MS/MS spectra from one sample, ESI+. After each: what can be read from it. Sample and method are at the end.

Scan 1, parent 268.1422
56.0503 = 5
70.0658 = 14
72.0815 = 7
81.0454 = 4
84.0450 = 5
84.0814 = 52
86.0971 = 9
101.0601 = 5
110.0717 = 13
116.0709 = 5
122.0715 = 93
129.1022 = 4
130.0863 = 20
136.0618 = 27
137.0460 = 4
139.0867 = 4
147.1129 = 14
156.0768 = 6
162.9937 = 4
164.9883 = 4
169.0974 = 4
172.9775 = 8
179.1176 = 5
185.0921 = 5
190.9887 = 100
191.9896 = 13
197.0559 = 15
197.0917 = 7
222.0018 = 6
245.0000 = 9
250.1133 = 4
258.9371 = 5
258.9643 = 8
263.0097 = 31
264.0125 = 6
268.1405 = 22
Small ions: 156.0768 C6H10N3O2+, 147.1129 C6H15N2O2+, 136.0618 C5H6N5+, 130.0863 C6H12NO2+, 122.0715 C6H8N3+, 116.0709 C5H10NO2+, 110.0717 C5H8N3+, 101.0601 C5H9O2+, 86.0971 C5H12N+, 84.0814 C5H10N+, 84.0450 C4H6NO+, 72.0815 C4H10N+, 70.0658 C4H8N+. Formula: undetermined. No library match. Elutes at 18 s.

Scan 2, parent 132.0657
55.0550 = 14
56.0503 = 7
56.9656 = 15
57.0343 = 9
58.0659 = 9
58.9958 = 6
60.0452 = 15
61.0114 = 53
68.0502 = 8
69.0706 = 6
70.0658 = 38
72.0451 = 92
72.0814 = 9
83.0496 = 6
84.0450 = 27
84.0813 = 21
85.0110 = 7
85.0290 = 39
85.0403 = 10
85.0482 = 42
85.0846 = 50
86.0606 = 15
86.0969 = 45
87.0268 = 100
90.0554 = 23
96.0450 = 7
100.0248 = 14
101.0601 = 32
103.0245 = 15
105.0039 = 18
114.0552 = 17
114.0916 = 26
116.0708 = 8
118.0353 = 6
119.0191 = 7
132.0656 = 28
Ion formula probably C5H10NO3+. The call may need more than this one scan. Elutes at 19 s.

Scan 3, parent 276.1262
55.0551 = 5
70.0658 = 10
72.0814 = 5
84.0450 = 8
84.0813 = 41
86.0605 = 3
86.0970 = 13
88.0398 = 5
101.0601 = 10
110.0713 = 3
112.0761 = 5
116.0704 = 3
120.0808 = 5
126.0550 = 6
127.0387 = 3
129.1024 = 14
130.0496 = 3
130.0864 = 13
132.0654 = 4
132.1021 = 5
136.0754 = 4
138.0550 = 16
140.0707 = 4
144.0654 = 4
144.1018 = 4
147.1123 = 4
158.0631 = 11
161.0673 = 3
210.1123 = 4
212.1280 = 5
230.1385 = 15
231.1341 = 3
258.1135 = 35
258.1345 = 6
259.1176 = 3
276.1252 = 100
Small ions: 144.1018 C7H14NO2+, 144.0654 C6H10NO3+, 140.0707 C7H10NO2+, 132.1021 C6H14NO2+, 132.0654 C5H10NO3+, 130.0864 C6H12NO2+, 130.0496 C5H8NO3+, 126.0550 C6H8NO2+, 120.0808 C8H10N+, 116.0704 C5H10NO2+, 112.0761 C6H10NO+, 110.0713 C5H8N3+, 101.0601 C5H9O2+, 88.0398 C3H6NO2+, 86.0970 C5H12N+, 86.0605 C4H8NO+, 84.0813 C5H10N+, 84.0450 C4H6NO+, 72.0814 C4H10N+, 70.0658 C4H8N+. Formula: undetermined. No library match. Elutes at 26 s.

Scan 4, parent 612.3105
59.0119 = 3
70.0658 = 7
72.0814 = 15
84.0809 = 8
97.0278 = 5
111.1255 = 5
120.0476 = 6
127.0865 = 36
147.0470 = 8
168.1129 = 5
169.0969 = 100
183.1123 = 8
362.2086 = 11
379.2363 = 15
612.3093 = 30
Small ions: 168.1129 C8H14N3O+, 127.0865 C6H11N2O+, 84.0809 C5H10N+, 72.0814 C4H10N+, 70.0658 C4H8N+. Formula: undetermined. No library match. Elutes at 34 s.

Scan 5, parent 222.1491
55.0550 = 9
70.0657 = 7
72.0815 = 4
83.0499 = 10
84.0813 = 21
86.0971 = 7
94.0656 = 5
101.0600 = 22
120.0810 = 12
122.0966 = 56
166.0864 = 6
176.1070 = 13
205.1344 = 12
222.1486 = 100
Ion formula probably C13H20NO2+. Confidence 0.61. Elutes at 61 s.
Annotated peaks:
- 55.0550 C4H7+
- 70.0657 C4H8N+
- 72.0815 C4H10N+
- 83.0499 C5H7O+
- 84.0813 C5H10N+
- 86.0971 C5H12N+
- 94.0656 C6H8N+
- 101.0600 C5H9O2+
- 120.0810 C8H10N+
- 122.0966 C8H12N+
- 166.0864 C9H12NO2+
- 176.1070 C11H14NO+
- 222.1486 C13H20NO2+ precursor

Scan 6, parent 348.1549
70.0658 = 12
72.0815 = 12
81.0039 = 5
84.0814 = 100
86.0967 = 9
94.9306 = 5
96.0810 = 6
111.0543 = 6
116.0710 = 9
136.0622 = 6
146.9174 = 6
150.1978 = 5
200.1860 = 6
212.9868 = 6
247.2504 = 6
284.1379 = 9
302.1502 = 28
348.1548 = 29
Losses from the precursor: CH2O2 to 302.1502. Candidate ion formulas, none certain: C17H22N3O5+ 0.95. If right, neutral C17H21N3O5, [M+H]+. If C17H22N3O5+: assigned ions: 302.1502 C16H20N3O3+, 116.0710 C5H10NO2+, 96.0810 C6H10N+, 86.0967 C5H12N+, 84.0814 C5H10N+, 72.0815 C4H10N+, 70.0658 C4H8N+. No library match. Elutes at 64 s.

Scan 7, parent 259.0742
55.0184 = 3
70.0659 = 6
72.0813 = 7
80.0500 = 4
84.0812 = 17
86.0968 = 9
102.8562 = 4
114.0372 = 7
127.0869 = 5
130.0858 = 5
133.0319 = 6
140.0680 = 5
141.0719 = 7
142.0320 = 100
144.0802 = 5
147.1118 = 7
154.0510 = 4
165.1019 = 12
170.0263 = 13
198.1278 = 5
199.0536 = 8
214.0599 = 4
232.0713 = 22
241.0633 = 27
Ion C10H15N2O4S+, likely [M+H]+ of C10H14N2O4S; structure open. Class: Carboxylic acids and derivatives. Confidence 0.70. Elutes at 68 s.
Annotated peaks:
- 70.0659 C4H8N+
- 72.0813 C4H10N+
- 84.0812 C5H10N+
- 86.0968 C5H12N+
- 114.0372 C5H8NS+
- 127.0869 C6H11N2O+
- 130.0858 C6H12NO2+
- 133.0319 C5H9O2S+
- 142.0320 C6H8NOS+
- 154.0510 C7H8NO3+
- 165.1019 C9H13N2O+
- 170.0263 C7H8NO2S+
- 199.0536 C8H11N2O2S+

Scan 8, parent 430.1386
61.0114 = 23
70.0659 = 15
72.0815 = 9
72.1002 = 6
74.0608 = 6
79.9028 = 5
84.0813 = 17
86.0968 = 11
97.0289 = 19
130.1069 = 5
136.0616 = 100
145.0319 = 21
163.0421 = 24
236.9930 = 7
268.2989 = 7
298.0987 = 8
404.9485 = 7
Ion C16H24N5O7S+, likely [M+H]+ of C16H23N5O7S; structure open. Class: 5'-deoxyribonucleosides. Confidence 0.88. Elutes at 72 s.
Annotated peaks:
- 61.0114 C2H5S+
- 70.0659 C4H8N+
- 72.0815 C4H10N+
- 74.0608 C3H8NO+
- 84.0813 C5H10N+
- 86.0968 C5H12N+
- 97.0289 C5H5O2+
- 136.0616 C5H6N5+
- 145.0319 C6H9O2S+
- 163.0421 C6H11O3S+
- 236.9930 C4H5N4O6S+
Candidates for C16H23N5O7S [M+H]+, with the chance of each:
- CSCC1OC(n2cnc3c(NC4OC(CO)C(O)C4O)ncnc32)C(O)C1O (in silico) (20%)
- something else (80%)

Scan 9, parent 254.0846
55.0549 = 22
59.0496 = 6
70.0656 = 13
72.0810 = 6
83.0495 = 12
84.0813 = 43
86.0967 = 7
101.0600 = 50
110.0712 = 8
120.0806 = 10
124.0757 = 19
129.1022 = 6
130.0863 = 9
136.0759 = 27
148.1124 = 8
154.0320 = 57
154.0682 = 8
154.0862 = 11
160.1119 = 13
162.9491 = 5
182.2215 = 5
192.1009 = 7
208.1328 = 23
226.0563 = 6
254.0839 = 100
Small ions: 160.1119 C11H14N+, 154.0862 C8H12NO2+, 148.1124 C10H14N+, 136.0759 C8H10NO+, 130.0863 C6H12NO2+, 124.0757 C7H10NO+, 120.0806 C8H10N+, 101.0600 C5H9O2+, 86.0967 C5H12N+, 84.0813 C5H10N+, 83.0495 C5H7O+, 72.0810 C4H10N+, 70.0656 C4H8N+, 59.0496 C3H7O+. Candidate ion formulas, none certain: C12H16NO3S+ 0.43. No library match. Elutes at 73 s.

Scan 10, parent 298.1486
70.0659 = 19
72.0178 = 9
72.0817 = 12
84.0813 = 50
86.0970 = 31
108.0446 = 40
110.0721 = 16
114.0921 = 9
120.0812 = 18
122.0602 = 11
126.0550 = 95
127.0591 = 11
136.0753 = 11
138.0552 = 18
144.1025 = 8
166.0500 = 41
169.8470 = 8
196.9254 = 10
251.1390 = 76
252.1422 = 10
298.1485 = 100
Small ions: 144.1025 C7H14NO2+, 138.0552 C7H8NO2+, 126.0550 C6H8NO2+, 122.0602 C7H8NO+, 120.0812 C8H10N+, 114.0921 C6H12NO+, 108.0446 C6H6NO+, 86.0970 C5H12N+, 84.0813 C5H10N+. Formula: undetermined. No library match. Elutes at 80 s.

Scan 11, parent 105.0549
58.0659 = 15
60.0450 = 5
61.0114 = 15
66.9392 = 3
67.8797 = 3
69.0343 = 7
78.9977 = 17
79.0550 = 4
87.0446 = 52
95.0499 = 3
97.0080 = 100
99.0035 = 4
Ion formula probably C4H9O3+. The call may need more than this one scan. Some main peaks are unassigned, so the spectrum may be mixed. Elutes at 104 s.

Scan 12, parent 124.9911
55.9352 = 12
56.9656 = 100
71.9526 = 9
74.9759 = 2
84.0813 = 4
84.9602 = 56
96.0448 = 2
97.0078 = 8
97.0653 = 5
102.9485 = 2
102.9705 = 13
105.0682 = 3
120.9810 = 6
Likely inorganic or metal-containing ion. Confidence 0.80. Elutes at 106 s.

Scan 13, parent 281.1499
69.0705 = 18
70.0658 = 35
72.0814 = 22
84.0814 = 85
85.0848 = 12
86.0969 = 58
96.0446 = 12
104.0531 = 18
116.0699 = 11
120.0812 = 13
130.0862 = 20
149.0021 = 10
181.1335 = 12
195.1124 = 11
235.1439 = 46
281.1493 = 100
Candidate ion formulas, none certain: C14H21N2O4+ 0.59. If right, neutral C14H20N2O4, [M+H]+. If C14H21N2O4+: fragments: 235.1439 C13H19N2O2+, 195.1124 C10H15N2O2+, 181.1335 C10H17N2O+, 130.0862 C6H12NO2+, 120.0812 C8H10N+, 116.0699 C5H10NO2+, 96.0446 C5H6NO+, 86.0969 C5H12N+, 84.0814 C5H10N+, 72.0814 C4H10N+, 70.0658 C4H8N+, 69.0705 C5H9+. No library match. Elutes at 124 s.

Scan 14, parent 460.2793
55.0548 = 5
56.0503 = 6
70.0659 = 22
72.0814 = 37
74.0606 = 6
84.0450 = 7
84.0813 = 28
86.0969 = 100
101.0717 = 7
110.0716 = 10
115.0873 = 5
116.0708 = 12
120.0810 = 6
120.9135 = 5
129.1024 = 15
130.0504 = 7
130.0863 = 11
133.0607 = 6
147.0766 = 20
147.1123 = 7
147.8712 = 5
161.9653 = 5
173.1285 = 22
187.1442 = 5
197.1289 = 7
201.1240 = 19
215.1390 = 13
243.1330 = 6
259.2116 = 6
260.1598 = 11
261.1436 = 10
Small ions: 173.1285 C8H17N2O2+, 147.0766 C5H11N2O3+, 130.0863 C6H12NO2+, 130.0504 C5H8NO3+, 129.1024 C6H13N2O+, 120.0810 C8H10N+, 116.0708 C5H10NO2+, 115.0873 C5H11N2O+, 110.0716 C5H8N3+, 101.0717 C4H9N2O+, 86.0969 C5H12N+, 84.0813 C5H10N+, 84.0450 C4H6NO+, 74.0606 C3H8NO+, 72.0814 C4H10N+, 55.0548 C4H7+. Candidate ion formulas, none certain: C25H38N3O5+ 0.27. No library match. Elutes at 137 s.

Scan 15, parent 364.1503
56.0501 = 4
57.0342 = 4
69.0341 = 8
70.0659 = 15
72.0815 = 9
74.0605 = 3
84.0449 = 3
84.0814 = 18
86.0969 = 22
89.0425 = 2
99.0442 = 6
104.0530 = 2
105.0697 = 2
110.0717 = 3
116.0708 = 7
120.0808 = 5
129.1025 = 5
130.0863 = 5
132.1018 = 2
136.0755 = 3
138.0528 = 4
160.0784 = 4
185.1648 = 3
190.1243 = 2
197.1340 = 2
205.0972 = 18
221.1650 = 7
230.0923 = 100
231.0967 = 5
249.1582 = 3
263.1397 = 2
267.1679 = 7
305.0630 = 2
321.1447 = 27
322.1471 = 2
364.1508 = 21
Ion formula probably C20H23NNaO4+. Another ion of the same compound would help confirm this. Confidence 0.82. Elutes at 156 s.
Annotated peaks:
- 56.0501 C3H6N+
- 57.0342 C3H5O+
- 69.0341 C4H5O+
- 70.0659 C4H8N+
- 72.0815 C4H10N+
- 84.0814 C5H10N+
- 86.0969 C5H12N+
- 99.0442 C5H7O2+
- 116.0708 C5H10NO2+
- 120.0808 C8H10N+
- 130.0863 C6H12NO2+
- 230.0923 C12H15NaO3+•
- 364.1508 C20H23NNaO4+ precursor

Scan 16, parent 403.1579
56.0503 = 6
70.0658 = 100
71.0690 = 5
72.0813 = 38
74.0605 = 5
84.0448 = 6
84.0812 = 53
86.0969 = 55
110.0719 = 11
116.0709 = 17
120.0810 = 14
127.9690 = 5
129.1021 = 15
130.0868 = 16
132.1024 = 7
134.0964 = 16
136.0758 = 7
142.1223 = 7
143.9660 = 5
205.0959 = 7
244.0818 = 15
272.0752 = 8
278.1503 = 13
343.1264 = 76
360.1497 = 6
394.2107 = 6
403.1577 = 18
Small ions: 136.0758 C8H10NO+, 134.0964 C9H12N+, 132.1024 C6H14NO2+, 130.0868 C6H12NO2+, 129.1021 C6H13N2O+, 120.0810 C8H10N+, 116.0709 C5H10NO2+, 86.0969 C5H12N+, 84.0812 C5H10N+, 84.0448 C4H6NO+, 72.0813 C4H10N+, 70.0658 C4H8N+. Formula: undetermined. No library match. Elutes at 156 s.

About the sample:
Organism: Rattus norvegicus
Instrument: Q Exactive
Study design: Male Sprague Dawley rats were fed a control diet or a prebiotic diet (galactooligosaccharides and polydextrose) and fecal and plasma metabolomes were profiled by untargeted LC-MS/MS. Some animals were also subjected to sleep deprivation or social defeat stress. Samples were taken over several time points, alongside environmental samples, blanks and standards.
Strain: Sprague Dawley
Latitude and longitude as deposited: 42.06 N, 87.67 W
Material: feces
Treatment: prebiotic diet (GOS and polydextrose)
Method: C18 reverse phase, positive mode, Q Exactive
Extract: methanol-water methanol-water (1:1)
Time: time point 1
Title: ONR Primary - Stool and Plasma
